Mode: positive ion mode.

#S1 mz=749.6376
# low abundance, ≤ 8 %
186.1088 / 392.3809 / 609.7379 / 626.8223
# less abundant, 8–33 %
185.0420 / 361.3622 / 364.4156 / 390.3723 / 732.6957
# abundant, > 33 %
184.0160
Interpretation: Best ion formula, uncertain: C45H85N2O6+. Another ion of the same compound would help confirm this. tR 65.1 min.
Assigned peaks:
m/z 390.3723 C26H48NO+

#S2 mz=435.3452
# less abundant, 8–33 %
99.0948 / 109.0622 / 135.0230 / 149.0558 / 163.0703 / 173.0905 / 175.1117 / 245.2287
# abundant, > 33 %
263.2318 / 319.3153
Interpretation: Ion formula C27H47O4+; adduct and structure open. A better scan would help confirm this. Some main peaks are unassigned, so the spectrum may be mixed. tR 65.1 min.

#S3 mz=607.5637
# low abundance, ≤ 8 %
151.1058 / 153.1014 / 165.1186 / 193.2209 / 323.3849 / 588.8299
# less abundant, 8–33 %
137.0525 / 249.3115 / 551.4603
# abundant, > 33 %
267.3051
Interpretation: Best ion formula, uncertain: C39H75O4+. tR 65.1 min.
Assigned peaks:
m/z 267.3051 C19H39+

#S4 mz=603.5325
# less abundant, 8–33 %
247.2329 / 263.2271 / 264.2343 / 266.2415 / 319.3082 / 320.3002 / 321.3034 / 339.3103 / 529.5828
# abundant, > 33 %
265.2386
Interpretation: Ion formula C39H71O4+; adduct and structure open. A better scan would help confirm this. Some main peaks are unassigned, so the spectrum may be mixed. tR 65.2 min.

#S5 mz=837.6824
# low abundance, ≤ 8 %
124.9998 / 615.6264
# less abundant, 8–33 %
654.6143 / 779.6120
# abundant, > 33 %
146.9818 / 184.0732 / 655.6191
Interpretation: Ion formula C47H95N2NaO6P+; adduct and structure open. tR 65.4 min.
Assigned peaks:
m/z 146.9818 C2H5NaO4P+

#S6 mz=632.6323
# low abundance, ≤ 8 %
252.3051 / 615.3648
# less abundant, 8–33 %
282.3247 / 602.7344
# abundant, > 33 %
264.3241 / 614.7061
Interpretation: Ion formula C42H82NO2+; adduct and structure open. A better scan would help confirm this. Some main peaks are unassigned, so the spectrum may be mixed. tR 65.5 min.

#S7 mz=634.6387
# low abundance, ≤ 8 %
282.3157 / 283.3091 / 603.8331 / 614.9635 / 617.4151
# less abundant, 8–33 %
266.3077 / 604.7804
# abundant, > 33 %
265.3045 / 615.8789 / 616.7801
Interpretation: Best ion formula, uncertain: C42H82NO2+. The selected precursor is its M+2 isotope peak. tR 65.5 min.

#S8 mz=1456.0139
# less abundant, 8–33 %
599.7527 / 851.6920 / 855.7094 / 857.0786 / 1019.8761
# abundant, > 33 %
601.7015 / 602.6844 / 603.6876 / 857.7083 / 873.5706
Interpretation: Best ion formula, uncertain: C81H149O17P2+. Another ion of the same compound would help confirm this. Some main peaks are unassigned, so the spectrum may be mixed. tR 65.6 min.

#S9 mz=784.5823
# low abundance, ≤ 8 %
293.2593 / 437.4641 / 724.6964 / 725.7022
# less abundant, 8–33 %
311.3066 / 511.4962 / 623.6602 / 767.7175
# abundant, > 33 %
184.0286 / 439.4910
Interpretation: Best ion formula, uncertain: C44H83NO8P+. tR 65.8 min.

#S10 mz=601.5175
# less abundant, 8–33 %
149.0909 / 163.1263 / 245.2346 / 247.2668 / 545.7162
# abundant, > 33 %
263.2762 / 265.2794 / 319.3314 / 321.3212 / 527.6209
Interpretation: Best ion formula, uncertain: C39H69O4+. A better scan would help confirm this. Some main peaks are unassigned, so the spectrum may be mixed. tR 66.0 min.

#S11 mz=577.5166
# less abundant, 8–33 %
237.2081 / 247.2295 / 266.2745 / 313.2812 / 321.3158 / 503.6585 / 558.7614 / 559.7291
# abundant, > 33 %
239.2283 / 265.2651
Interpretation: Ion formula C37H69O4+; adduct and structure open. A better scan would help confirm this. Some main peaks are unassigned, so the spectrum may be mixed. tR 66.2 min.

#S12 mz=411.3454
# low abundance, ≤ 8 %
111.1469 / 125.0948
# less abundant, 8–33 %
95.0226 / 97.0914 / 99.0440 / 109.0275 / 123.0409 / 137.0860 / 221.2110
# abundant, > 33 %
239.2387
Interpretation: Ion formula C25H47O4+; adduct and structure open. A better scan would help confirm this. tR 66.2 min.

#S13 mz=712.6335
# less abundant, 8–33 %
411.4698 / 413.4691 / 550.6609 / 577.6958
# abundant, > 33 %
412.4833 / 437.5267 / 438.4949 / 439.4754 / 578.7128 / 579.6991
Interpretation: Best ion formula, uncertain: C43H84NO6+. The selected precursor is its M+2 isotope peak. tR 66.2 min.

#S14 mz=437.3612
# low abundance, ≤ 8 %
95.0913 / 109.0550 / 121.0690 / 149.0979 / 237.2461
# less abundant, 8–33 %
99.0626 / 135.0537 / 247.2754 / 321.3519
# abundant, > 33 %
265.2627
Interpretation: Ion formula C27H49O4+; adduct and structure open. A better scan would help confirm this. Some main peaks are unassigned, so the spectrum may be mixed. tR 66.3 min.

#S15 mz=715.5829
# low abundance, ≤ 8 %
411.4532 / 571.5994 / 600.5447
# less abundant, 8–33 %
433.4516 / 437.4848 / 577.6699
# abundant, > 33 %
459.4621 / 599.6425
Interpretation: Ion formula C43H80NaO6+; adduct and structure open. A better scan would help confirm this. Some main peaks are unassigned, so the spectrum may be mixed. tR 66.3 min.

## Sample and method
Sample origin: Papio anubis
Mass spectrometer: LTQ Orbitrap Velos (Thermo Scientific)
Sample: material: fetal cardiac tissue
Data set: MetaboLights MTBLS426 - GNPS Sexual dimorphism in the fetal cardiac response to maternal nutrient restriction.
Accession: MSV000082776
